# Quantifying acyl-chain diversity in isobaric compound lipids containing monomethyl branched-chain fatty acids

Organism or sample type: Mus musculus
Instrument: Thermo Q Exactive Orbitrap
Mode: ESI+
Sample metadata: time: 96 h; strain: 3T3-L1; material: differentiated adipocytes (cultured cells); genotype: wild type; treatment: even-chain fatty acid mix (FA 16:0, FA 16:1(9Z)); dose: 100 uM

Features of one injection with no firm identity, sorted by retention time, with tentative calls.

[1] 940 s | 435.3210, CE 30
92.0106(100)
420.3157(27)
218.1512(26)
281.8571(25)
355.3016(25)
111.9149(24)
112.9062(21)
Tentative formulas, best first: C25H43N2O4+ (score 0.11, explains 38%). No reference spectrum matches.

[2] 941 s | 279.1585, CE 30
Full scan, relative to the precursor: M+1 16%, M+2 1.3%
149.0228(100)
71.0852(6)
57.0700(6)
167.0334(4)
Tentatively MEHP, CCCCC(CC)COC(=O)c1ccccc1C(=O)O (C16H22O4, [M+H]+). Estimated probability 0.67.
Possible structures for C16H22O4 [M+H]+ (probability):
67% MEHP, CCCCC(CC)COC(=O)c1ccccc1C(=O)O
4% Octyl hydrogen phthalate, CCCCCCCCOC(=O)c1ccccc1C(=O)O
29% not listed
Peak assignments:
m/z 167.0334 C8H7O4+
m/z 149.0228 C8H5O3+
m/z 71.0852 C5H11+
m/z 57.0700 C4H9+

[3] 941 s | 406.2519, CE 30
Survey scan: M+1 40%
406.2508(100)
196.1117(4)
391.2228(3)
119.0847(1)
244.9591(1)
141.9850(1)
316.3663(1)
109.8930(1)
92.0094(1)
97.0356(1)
Tentatively diAMS, CC(C)(c1ccccc1)c1ccc(Nc2ccc(C(C)(C)c3ccccc3)cc2)cc1 (C30H31N, [M+H]+).

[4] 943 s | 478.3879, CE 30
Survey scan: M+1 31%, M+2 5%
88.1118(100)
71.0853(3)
Tentative composition C29H52NO4+. Estimated probability 0.74.
Peak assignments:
m/z 88.1118 C5H14N+

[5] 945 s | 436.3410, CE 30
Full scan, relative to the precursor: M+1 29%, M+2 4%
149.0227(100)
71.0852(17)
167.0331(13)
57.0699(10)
C26H46NO4+; most likely C26H42O4 as [M+NH4]+. No structure assigned. Estimated probability 0.93.
Possible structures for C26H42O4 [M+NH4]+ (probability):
11% Dinonyl phthalate, CCCCCCCCCOC(=O)c1ccccc1C(=O)OCCCCCCCCC
5% Octyl decyl phthalate, CCCCCCCCCCOC(=O)c1ccccc1C(=O)OCCCCCCCC
4% 1-O-heptyl 2-O-undecyl benzene-1,2-dicarboxylate, CCCCCCCCCCCOC(=O)c1ccccc1C(=O)OCCCCCCC
3% bis(2-ethylheptyl) benzene-1,2-dicarboxylate, CCCCCC(CC)COC(=O)c1ccccc1C(=O)OCC(CC)CCCCC
77% not listed
Peak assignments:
m/z 167.0331 C8H7O4+
m/z 149.0227 C8H5O3+
m/z 71.0852 C5H11+
m/z 57.0699 C4H9+

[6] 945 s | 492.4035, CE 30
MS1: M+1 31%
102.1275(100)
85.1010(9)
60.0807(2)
Tentative composition C30H54NO4+. Estimated probability 0.81.
Peak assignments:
m/z 85.1010 C6H13+

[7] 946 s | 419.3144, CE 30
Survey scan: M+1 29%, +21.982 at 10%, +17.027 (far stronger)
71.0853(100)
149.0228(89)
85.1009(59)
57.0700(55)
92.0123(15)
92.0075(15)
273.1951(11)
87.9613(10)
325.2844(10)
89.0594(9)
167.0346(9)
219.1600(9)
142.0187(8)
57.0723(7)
C26H43O4+; most likely C26H42O4 as [M+H]+. No structure assigned. Class: Benzene and substituted derivatives. Estimated probability 0.95.
Possible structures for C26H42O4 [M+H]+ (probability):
30% Diisononyl phthalate, CC(C)CCCCCCOC(=O)c1ccccc1C(=O)OCCCCCCC(C)C
5% Bis(3,5,5-trimethylhexyl) phthalate, CC(CCOC(=O)c1ccccc1C(=O)OCCC(C)CC(C)(C)C)CC(C)(C)C
3% bis(2,4-dimethylheptyl) benzene-1,2-dicarboxylate, CCCC(C)CC(C)COC(=O)c1ccccc1C(=O)OCC(C)CC(C)CCC
62% not listed
Peak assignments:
m/z 149.0228 C8H5O3+
m/z 85.1009 C6H13+
m/z 71.0853 C5H11+
m/z 57.0700 C4H9+

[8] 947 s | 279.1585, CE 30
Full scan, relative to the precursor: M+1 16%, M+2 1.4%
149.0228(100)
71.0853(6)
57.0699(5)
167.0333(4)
Tentatively MEHP, CCCCC(CC)COC(=O)c1ccccc1C(=O)O (C16H22O4, [M+H]+). Class: Benzene and substituted derivatives. Estimated probability 0.67.
Possible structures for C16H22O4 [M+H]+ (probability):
67% MEHP, CCCCC(CC)COC(=O)c1ccccc1C(=O)O
4% Octyl hydrogen phthalate, CCCCCCCCOC(=O)c1ccccc1C(=O)O
29% not listed
Peak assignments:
m/z 167.0333 C8H7O4+
m/z 149.0228 C8H5O3+
m/z 71.0853 C5H11+
m/z 57.0699 C4H9+

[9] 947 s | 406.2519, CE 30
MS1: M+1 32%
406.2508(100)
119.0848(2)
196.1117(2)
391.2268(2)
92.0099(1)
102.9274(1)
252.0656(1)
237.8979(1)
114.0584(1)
[M+H]+ of C30H31N; probably diAMS, CC(C)(c1ccccc1)c1ccc(Nc2ccc(C(C)(C)c3ccccc3)cc2)cc1 or a near isomer.

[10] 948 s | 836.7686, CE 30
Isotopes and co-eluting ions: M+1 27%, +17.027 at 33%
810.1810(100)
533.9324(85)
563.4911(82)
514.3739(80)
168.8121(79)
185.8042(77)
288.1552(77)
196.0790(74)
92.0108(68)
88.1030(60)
The ion is C52H102NO6+. A better scan would help confirm this. Much of the strong signal is not assigned to this ion.

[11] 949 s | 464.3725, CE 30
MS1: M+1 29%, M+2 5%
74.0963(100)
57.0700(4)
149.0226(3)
Tentative composition C28H50NO4+. Estimated probability 0.78.
Peak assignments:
m/z 74.0963 C4H12N+
m/z 57.0700 C4H9+

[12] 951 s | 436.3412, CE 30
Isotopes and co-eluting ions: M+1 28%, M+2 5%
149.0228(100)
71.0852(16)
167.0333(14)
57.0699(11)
C26H46NO4+; most likely C26H42O4 as [M+NH4]+. No structure assigned. Class: Benzene and substituted derivatives. Estimated probability 0.93.
Possible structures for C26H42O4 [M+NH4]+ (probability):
11% Dinonyl phthalate, CCCCCCCCCOC(=O)c1ccccc1C(=O)OCCCCCCCCC
5% Octyl decyl phthalate, CCCCCCCCCCOC(=O)c1ccccc1C(=O)OCCCCCCCC
4% 1-O-heptyl 2-O-undecyl benzene-1,2-dicarboxylate, CCCCCCCCCCCOC(=O)c1ccccc1C(=O)OCCCCCCC
3% bis(2-ethylheptyl) benzene-1,2-dicarboxylate, CCCCCC(CC)COC(=O)c1ccccc1C(=O)OCC(CC)CCCCC
77% not listed
Peak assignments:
m/z 167.0333 C8H7O4+
m/z 149.0228 C8H5O3+
m/z 71.0852 C5H11+
m/z 57.0699 C4H9+

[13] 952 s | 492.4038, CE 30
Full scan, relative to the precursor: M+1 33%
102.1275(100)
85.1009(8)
Tentative composition C30H54NO4+. Estimated probability 0.81.
Peak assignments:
m/z 85.1009 C6H13+

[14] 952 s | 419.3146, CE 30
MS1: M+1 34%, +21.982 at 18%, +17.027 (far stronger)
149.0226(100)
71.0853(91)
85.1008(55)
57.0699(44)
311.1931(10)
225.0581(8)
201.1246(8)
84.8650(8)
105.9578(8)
C26H43O4+; most likely C26H42O4 as [M+H]+. No structure assigned. Class: Benzene and substituted derivatives. Estimated probability 0.97.
Possible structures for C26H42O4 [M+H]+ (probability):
30% Diisononyl phthalate, CC(C)CCCCCCOC(=O)c1ccccc1C(=O)OCCCCCCC(C)C
5% Bis(3,5,5-trimethylhexyl) phthalate, CC(CCOC(=O)c1ccccc1C(=O)OCCC(C)CC(C)(C)C)CC(C)(C)C
3% bis(2,4-dimethylheptyl) benzene-1,2-dicarboxylate, CCCC(C)CC(C)COC(=O)c1ccccc1C(=O)OCC(C)CC(C)CCC
62% not listed
Peak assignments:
m/z 149.0226 C8H5O3+
m/z 85.1008 C6H13+
m/z 71.0853 C5H11+
m/z 57.0699 C4H9+

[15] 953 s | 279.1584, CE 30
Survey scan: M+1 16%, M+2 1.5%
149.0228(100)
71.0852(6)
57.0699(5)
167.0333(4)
Tentatively MEHP, CCCCC(CC)COC(=O)c1ccccc1C(=O)O (C16H22O4, [M+H]+). Class: Benzene and substituted derivatives. Estimated probability 0.66.
Possible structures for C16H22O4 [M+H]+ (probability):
66% MEHP, CCCCC(CC)COC(=O)c1ccccc1C(=O)O
4% Octyl hydrogen phthalate, CCCCCCCCOC(=O)c1ccccc1C(=O)O
30% not listed
Peak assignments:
m/z 149.0228 C8H5O3+
m/z 71.0852 C5H11+
m/z 57.0699 C4H9+
